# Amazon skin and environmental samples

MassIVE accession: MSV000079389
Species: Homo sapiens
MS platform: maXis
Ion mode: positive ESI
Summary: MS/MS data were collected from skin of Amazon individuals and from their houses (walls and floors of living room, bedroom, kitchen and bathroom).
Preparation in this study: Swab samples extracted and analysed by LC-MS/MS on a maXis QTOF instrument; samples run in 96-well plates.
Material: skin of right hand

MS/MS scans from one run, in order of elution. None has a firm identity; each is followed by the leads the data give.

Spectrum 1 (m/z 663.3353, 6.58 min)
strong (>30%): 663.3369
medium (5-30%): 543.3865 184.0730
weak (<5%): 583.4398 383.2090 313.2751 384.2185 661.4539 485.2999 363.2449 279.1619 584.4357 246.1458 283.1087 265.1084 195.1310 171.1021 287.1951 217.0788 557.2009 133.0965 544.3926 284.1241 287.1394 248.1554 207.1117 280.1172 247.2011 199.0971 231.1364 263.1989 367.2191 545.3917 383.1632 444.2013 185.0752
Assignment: Low-mass fragments fit 171.1021 C9H15O3+, 133.0965 C5H13N2O2+.

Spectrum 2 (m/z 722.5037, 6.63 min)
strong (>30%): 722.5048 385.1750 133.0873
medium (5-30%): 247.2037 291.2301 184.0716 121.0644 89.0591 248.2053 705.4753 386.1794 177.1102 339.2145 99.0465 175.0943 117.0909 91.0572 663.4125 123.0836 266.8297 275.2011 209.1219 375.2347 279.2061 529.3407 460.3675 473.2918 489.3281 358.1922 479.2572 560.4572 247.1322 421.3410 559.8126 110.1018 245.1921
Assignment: Neutral losses: NH3 to 705.4753. Low-mass fragments fit 89.0591 C4H9O2+. Commonly read as 89.0591 (polyethylene glycol unit), though other structures fit.

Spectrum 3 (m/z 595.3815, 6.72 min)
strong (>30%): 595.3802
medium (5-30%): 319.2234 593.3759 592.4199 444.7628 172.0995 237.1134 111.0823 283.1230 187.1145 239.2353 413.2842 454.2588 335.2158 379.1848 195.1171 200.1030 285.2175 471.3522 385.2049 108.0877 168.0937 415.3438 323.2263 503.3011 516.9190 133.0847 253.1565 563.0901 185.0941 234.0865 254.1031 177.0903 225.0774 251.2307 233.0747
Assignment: Ion formula probably C31H56NaO9+. This ion alone may not settle the call.

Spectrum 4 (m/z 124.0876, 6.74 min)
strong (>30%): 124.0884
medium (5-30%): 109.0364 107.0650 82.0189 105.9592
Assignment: Ion formula probably C6H10N3+. A better scan would help confirm this.

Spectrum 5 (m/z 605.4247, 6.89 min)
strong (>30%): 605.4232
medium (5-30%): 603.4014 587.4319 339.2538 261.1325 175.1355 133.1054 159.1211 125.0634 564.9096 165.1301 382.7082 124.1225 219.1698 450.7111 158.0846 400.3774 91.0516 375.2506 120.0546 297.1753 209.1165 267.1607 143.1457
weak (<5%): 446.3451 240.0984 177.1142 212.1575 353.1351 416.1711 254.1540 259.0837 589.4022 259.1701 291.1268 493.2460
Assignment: The ion is C30H62NaO10+. This ion alone may not settle the call.

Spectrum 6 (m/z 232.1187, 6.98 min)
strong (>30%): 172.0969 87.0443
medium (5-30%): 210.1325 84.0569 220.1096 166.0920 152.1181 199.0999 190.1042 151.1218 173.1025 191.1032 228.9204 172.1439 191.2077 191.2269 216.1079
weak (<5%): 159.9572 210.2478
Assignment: Ion formula probably C10H18NO5+.

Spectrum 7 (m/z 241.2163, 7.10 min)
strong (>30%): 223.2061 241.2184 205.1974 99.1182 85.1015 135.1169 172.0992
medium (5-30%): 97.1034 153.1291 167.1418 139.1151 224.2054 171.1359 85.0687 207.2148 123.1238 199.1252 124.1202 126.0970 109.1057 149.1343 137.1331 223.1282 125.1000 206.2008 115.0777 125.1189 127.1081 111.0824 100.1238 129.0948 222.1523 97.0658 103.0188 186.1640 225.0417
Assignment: Neutral losses: H2O to 223.2061. Low-mass fragments fit 137.1331 C10H17+, 97.0658 C6H9O+, 85.1015 C6H13+.

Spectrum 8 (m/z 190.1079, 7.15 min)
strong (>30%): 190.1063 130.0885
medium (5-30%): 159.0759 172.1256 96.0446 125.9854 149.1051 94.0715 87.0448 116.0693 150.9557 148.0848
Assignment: Ion formula probably C8H16NO4+. A better scan would help confirm this.

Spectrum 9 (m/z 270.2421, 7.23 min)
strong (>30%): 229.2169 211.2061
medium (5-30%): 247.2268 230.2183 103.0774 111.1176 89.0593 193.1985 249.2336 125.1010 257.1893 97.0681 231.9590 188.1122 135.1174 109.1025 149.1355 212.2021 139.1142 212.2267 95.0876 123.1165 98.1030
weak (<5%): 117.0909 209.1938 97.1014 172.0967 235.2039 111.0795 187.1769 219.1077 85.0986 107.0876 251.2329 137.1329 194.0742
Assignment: Ion formula probably C16H32NO2+. This ion alone may not settle the call.
Peak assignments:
- 97.1014: C7H13+ (C9H19NO2 lost)
- 111.0795: C7H11O+ (C9H21NO lost)
- 111.1176: C8H15+ (C8H17NO2 lost)
- 117.0909: C6H13O2+ (C10H19N lost)
- 123.1165: C9H15+ (C7H17NO2 lost)
- 135.1174: C10H15+ (C6H17NO2 lost)
- 137.1329: C10H17+ (C6H15NO2 lost)
- 211.2061: C14H27O+ (C2H5NO lost)
- 212.2021: C13H26NO+ (C3H6O lost)
- 229.2169: C14H29O2+ (C2H3N lost)

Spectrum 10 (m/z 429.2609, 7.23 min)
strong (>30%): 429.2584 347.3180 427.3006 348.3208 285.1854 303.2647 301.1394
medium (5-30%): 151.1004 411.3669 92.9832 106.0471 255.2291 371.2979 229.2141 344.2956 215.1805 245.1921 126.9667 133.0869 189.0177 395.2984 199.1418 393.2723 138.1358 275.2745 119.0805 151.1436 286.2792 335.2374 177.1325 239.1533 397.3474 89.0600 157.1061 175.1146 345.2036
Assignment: Low-mass fragments fit 133.0869 C6H13O3+, 119.0805 C4H11N2O2+, 89.0600 C4H9O2+. Commonly read as 133.0869 (polyethylene glycol unit), 89.0600 (polyethylene glycol unit), though other structures fit.

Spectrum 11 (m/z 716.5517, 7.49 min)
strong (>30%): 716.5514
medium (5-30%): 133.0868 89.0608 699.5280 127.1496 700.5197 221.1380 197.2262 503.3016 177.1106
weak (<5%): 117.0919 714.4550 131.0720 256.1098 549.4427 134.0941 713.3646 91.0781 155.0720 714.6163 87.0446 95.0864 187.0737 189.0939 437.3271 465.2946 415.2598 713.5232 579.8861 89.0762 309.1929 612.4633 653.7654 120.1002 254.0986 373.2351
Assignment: Ion formula probably C36H78NO12+.

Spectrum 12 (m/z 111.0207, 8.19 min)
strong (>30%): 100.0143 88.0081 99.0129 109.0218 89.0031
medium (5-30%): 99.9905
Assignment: Ion C2H8O3P+, likely [M+H]+ of C2H7O3P; structure open.

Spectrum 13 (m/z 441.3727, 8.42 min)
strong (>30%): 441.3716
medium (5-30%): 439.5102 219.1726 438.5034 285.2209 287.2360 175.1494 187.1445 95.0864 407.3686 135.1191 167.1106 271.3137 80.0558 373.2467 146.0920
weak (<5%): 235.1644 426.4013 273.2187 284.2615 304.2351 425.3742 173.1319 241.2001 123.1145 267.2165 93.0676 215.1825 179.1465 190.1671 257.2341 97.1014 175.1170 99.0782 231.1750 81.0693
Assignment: Ion formula probably C30H49O2+.

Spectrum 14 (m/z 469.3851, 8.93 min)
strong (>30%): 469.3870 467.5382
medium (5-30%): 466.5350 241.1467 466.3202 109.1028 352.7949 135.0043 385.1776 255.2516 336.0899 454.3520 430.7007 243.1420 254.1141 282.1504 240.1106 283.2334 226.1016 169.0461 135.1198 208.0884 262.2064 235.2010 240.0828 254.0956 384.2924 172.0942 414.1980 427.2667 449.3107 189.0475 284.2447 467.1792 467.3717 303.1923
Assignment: Ion formula probably C26H54NaO5+. This ion alone may not settle the call. Some main peaks are unassigned, so the spectrum may be mixed.

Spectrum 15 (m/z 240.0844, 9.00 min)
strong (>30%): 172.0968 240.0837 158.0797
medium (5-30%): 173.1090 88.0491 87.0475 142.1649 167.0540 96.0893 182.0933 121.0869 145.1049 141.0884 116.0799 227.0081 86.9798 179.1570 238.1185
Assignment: Ion formula probably C9H15NNaO5+. This ion alone may not settle the call.

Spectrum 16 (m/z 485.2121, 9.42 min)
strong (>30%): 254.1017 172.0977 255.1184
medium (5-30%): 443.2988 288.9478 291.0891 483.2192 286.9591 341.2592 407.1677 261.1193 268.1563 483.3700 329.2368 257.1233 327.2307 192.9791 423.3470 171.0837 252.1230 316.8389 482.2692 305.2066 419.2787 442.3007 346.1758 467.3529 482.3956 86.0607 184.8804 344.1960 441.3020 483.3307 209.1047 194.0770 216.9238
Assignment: Low-mass fragments fit 172.0977 C8H14NO3+, 86.0607 C4H8NO+.

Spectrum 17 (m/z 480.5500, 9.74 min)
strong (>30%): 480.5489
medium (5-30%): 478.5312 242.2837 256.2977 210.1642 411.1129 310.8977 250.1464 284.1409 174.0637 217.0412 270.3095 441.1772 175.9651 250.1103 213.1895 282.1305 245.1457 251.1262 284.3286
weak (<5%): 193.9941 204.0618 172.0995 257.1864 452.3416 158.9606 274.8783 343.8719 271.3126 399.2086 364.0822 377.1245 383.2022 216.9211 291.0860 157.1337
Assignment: Ion formula probably C33H70N+.

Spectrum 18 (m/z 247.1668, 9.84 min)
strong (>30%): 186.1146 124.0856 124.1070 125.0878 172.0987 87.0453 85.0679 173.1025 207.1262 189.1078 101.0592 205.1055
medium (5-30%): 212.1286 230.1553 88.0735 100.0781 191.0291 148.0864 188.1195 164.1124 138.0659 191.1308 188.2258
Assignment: The ion at 124.0856 would be the monomer if this is a proton-bound dimer. Neutral losses: H2O + NH3 to 212.1286. Low-mass fragments fit 148.0864 C8H10N3+.
